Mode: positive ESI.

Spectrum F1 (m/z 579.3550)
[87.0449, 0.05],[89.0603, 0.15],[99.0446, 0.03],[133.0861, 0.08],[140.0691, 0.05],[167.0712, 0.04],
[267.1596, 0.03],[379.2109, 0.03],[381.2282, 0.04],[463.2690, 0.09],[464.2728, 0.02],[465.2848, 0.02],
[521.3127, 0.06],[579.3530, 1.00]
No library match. No confident formula. By mass alone: 167.0712 C9H11O3+, 133.0861 C6H13O3+, 99.0446 C5H7O2+, 89.0603 C4H9O2+, 87.0449 C4H7O2+. Eluted at 208 s.

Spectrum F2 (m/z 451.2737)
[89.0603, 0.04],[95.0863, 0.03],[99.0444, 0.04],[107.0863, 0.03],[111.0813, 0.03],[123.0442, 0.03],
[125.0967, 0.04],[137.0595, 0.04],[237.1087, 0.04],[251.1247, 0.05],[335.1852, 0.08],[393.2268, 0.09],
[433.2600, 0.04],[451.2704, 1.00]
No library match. No confident formula. By mass alone: 125.0967 C8H13O+, 123.0442 C7H7O2+, 111.0813 C7H11O+, 107.0863 C8H11+, 99.0444 C5H7O2+, 95.0863 C7H11+, 89.0603 C4H9O2+. Eluted at 209 s.

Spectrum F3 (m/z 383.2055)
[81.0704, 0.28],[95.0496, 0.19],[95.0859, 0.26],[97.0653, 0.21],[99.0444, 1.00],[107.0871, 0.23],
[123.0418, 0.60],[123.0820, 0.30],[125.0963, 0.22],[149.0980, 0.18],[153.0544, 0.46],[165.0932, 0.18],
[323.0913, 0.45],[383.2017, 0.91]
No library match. No confident formula. By mass alone: 125.0963 C8H13O+, 99.0444 C5H7O2+, 97.0653 C6H9O+, 95.0859 C7H11+, 95.0496 C6H7O+, 81.0704 C6H9+. Eluted at 211 s.

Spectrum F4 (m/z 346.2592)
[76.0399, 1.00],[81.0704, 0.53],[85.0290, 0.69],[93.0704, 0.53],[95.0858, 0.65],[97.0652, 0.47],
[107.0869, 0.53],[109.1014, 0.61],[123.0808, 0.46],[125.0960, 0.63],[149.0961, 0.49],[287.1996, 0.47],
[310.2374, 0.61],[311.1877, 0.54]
Ion C18H36NO5+, likely [M+H]+ of C18H35NO5; structure open. Eluted at 211 s.

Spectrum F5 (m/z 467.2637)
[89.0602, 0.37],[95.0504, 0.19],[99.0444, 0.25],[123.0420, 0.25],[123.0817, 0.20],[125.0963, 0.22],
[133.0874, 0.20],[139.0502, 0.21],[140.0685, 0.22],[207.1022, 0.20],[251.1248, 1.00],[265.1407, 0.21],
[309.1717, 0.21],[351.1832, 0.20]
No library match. No confident formula. By mass alone: 139.0502 C6H7N2O2+, 125.0963 C8H13O+, 99.0444 C5H7O2+, 89.0602 C4H9O2+. Eluted at 213 s.

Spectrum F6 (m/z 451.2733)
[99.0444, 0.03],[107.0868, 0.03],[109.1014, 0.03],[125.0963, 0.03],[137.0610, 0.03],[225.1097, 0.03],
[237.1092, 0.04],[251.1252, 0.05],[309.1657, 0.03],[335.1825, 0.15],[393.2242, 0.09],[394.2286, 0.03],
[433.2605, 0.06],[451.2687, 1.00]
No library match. No confident formula. By mass alone: 125.0963 C8H13O+, 109.1014 C8H13+, 99.0444 C5H7O2+. Eluted at 215 s.

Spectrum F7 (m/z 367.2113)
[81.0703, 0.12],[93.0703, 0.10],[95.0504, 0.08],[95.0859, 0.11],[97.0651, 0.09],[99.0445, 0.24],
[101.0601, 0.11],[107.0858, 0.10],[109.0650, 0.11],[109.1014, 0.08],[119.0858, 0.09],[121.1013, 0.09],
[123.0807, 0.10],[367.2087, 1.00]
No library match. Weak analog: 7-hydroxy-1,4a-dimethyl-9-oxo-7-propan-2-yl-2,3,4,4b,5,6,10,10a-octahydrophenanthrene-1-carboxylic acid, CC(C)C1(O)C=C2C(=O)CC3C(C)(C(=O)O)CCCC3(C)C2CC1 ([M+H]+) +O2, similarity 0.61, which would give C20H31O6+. Tentative formulas, best first: C20H31O6+ (score 0.29, explains 64%). By mass alone: 123.0807 C8H11O+, 121.1013 C9H13+, 119.0858 C9H11+, 109.1014 C8H13+, 109.0650 C7H9O+, 107.0858 C8H11+, 101.0601 C5H9O2+, 99.0445 C5H7O2+, 97.0651 C6H9O+, 95.0859 C7H11+, 93.0703 C7H9+, 81.0703 C6H9+. Eluted at 215 s.

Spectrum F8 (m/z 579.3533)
[87.0445, 0.10] C4H7O2+,[89.0602, 0.37],[102.0689, 0.04],[105.0338, 0.08] C7H5O+,[133.0859, 0.22],[149.0596, 0.98] C9H9O2+,
[150.0650, 0.06],[167.0721, 0.04],[177.1123, 0.06],[203.0688, 0.05],[463.2685, 0.10] C26H39O7+,[465.2890, 0.05],
[521.3125, 0.08] C29H45O8+ (C3H6O lost),[579.3524, 1.00] C32H51O9+ (precursor)
Ion formula probably C32H51O9+. A better scan would help confirm this. Eluted at 216 s.

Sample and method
Listed for the study as a whole: Homo sapiens, environmental samples
Mass spectrometer: Orbitrap (Q-Exactive)
Preparation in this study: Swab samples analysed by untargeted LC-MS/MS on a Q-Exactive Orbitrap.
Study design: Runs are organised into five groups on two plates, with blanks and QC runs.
Material: swab
